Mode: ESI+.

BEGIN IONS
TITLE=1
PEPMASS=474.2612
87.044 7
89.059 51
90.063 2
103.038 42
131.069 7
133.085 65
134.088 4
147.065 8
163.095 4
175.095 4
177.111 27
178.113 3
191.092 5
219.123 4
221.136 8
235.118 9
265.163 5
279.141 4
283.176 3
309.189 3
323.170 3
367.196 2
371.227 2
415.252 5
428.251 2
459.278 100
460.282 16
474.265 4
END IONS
Fragments with one fitting formula: 103.038 C4H7O3+, 89.059 C4H9O2+, 87.044 C4H7O2+. Formula: undetermined. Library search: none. RT = 176 s

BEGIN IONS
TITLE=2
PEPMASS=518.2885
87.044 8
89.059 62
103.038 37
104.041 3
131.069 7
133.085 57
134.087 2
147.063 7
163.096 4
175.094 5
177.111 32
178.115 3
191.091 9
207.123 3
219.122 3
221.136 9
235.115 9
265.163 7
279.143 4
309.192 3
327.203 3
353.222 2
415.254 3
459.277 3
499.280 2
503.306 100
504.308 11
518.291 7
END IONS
Fragments with one fitting formula: 103.038 C4H7O3+, 89.059 C4H9O2+, 87.044 C4H7O2+. Formula: undetermined. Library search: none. RT = 181 s

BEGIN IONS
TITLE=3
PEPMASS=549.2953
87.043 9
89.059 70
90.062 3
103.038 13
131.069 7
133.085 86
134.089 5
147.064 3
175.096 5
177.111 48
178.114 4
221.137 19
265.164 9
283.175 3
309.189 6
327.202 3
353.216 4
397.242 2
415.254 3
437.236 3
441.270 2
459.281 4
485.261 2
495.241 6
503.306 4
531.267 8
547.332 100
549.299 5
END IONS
Fragments with one fitting formula: 103.038 C4H7O3+, 89.059 C4H9O2+, 87.043 C4H7O2+. Formula: undetermined. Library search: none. RT = 182 s

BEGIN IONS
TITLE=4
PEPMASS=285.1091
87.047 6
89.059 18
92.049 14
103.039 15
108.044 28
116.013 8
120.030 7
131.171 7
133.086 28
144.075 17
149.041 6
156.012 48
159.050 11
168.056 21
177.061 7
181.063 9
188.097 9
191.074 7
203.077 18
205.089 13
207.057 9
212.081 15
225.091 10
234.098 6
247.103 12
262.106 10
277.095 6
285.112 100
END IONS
Fragments with one fitting formula: 144.075 C5H10N3O2+, 133.086 C6H13O3+, 103.039 C4H7O3+, 92.049 C6H6N+, 89.059 C4H9O2+. Formula: undetermined. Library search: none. RT = 182 s

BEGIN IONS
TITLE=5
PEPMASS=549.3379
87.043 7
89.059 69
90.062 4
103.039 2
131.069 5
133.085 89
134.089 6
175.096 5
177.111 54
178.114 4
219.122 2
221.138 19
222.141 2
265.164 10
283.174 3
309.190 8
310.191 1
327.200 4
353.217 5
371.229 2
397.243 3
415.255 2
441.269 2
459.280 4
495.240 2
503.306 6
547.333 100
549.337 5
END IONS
Fragments with one fitting formula: 89.059 C4H9O2+, 87.043 C4H7O2+. Formula: undetermined. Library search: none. RT = 182 s

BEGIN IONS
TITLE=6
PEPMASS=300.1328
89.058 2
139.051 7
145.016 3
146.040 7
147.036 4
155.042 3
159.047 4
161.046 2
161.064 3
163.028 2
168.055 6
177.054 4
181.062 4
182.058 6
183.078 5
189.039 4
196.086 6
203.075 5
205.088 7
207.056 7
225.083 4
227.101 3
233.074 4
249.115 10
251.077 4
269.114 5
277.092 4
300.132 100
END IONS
Ion formula probably C11H19ClN7O+. This scan alone may not settle the call. RT = 185 s

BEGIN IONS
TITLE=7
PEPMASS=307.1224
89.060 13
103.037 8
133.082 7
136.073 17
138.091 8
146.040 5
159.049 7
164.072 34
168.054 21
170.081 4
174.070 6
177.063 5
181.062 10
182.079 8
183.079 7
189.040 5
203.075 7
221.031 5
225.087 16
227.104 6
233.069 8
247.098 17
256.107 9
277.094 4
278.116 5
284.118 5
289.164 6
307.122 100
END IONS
Fragments with one fitting formula: 138.091 C8H12NO+, 89.060 C4H9O2+. Formula: undetermined. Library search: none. RT = 185 s

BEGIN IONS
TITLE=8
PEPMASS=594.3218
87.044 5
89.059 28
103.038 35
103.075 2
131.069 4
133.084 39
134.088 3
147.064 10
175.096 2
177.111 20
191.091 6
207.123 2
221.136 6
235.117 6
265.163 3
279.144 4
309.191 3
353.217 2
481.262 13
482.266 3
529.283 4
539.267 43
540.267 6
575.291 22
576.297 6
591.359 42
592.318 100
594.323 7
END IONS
Fragments with one fitting formula: 103.038 C4H7O3+, 89.059 C4H9O2+. Formula: undetermined. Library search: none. RT = 185 s

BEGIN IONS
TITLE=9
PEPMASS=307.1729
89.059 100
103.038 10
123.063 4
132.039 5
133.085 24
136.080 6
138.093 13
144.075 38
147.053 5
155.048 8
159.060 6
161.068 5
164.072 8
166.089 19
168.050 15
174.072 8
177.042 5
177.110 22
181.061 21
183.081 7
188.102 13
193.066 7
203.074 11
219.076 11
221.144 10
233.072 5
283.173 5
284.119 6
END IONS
Fragments with one fitting formula: 144.075 C5H10N3O2+, 103.038 C4H7O3+, 89.059 C4H9O2+. Formula: undetermined. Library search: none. RT = 186 s

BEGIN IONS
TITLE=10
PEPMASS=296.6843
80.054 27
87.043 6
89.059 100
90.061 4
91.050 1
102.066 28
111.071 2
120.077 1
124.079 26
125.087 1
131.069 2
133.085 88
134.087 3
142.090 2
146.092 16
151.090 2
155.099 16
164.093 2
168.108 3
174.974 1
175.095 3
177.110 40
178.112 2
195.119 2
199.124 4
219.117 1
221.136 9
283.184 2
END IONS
Fragments with one fitting formula: 89.059 C4H9O2+, 87.043 C4H7O2+. Formula: undetermined. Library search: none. RT = 187 s

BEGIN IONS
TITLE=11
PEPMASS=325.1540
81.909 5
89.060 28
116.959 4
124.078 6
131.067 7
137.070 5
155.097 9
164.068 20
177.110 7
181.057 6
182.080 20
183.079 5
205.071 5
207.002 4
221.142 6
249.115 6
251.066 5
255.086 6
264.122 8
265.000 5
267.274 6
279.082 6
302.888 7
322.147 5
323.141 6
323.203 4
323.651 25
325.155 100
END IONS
Ion formula probably C19H21N2O3+. RT = 189 s

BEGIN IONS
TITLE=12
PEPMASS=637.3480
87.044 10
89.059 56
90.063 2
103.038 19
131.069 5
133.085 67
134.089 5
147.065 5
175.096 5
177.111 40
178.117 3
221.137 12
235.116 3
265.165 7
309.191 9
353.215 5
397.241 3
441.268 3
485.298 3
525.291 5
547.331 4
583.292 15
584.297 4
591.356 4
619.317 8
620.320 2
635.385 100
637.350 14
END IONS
Fragments with one fitting formula: 103.038 C4H7O3+, 89.059 C4H9O2+, 87.044 C4H7O2+. Formula: undetermined. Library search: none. RT = 190 s

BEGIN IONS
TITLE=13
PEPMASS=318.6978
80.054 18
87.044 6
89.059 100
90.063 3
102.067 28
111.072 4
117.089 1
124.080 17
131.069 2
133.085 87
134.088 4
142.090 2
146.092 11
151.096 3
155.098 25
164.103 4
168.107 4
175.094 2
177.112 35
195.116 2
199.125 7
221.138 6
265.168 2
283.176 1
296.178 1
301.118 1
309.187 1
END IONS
Fragments with one fitting formula: 89.059 C4H9O2+, 87.044 C4H7O2+. Formula: undetermined. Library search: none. RT = 190 s

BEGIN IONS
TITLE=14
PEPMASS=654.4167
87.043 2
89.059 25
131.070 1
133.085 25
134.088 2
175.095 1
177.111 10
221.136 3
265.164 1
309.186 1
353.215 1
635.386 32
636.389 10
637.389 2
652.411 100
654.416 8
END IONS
[M+NH4]+ of C28H58O15, probably HO-PEG14-OH, OCCOCCOCCOCCOCCOCCOCCOCCOCCOCCOCCOCCOCCOCCO. The selected precursor is its M+2 isotope peak. RT = 191 s

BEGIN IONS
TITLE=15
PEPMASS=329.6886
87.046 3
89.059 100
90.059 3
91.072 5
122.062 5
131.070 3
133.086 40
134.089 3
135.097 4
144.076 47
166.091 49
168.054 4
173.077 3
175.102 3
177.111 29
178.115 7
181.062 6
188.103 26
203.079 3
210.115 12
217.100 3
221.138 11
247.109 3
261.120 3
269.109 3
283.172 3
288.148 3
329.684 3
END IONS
Fragments with one fitting formula: 89.059 C4H9O2+. Formula: undetermined. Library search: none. RT = 191 s

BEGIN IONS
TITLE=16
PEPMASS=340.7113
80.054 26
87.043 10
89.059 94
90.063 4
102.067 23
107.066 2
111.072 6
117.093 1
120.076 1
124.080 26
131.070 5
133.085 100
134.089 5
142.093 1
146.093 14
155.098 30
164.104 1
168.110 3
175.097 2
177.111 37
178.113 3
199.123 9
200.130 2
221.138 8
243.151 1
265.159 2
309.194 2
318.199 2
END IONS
Fragments with one fitting formula: 131.070 C6H11O3+, 89.059 C4H9O2+, 87.043 C4H7O2+. Formula: undetermined. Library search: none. RT = 195 s

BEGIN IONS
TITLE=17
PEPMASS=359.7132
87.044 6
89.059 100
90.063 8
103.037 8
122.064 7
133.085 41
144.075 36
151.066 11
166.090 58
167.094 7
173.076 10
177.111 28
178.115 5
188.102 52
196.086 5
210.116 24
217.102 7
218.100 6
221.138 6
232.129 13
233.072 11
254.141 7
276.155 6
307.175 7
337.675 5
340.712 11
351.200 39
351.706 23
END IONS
Fragments with one fitting formula: 144.075 C5H10N3O2+, 103.037 C4H7O3+, 89.059 C4H9O2+, 87.044 C4H7O2+. Formula: undetermined. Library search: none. RT = 196 s

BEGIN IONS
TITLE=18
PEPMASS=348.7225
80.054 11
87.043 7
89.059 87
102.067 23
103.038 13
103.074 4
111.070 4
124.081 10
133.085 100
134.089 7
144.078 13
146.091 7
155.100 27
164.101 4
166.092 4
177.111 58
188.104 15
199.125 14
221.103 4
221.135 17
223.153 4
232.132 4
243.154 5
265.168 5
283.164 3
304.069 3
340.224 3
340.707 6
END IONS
Fragments with one fitting formula: 103.038 C4H7O3+, 89.059 C4H9O2+, 87.043 C4H7O2+. Formula: undetermined. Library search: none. RT = 196 s

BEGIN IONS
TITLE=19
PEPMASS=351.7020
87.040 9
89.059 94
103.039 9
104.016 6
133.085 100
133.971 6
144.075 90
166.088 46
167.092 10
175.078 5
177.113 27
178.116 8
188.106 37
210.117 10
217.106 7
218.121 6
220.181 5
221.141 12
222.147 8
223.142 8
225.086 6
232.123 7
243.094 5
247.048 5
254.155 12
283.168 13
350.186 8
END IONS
Fragments with one fitting formula: 144.075 C5H10N3O2+, 103.039 C4H7O3+, 89.059 C4H9O2+. Formula: undetermined. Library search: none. RT = 196 s

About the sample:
Organism or sample type: Homo sapiens
Acquired on: maXis impact HD
This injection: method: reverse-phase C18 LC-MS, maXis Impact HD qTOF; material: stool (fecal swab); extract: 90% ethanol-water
Study: American Gut Phase 1 - Metabolomics
Keywords: human, stool, fecal, metabolome
